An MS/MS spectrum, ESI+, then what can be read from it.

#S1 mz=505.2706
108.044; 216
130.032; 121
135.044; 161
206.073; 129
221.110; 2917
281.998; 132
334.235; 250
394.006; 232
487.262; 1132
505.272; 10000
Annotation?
Mass differences fit H2O to 487.262. By mass alone: 108.044 C6H6NO+. RT = 5.9 min

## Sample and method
Organism: Mus musculus
Acquired on: LTQ Orbitrap Velos
Preparation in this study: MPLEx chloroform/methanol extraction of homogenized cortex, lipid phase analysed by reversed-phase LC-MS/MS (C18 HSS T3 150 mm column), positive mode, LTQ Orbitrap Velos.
Strain: C57BL/6J
Time: 6 days
Extract: MPLEx chloroform/methanol, lipid phase
Material: brain cortex
Treatment: West Nile virus E218A mutant
Method: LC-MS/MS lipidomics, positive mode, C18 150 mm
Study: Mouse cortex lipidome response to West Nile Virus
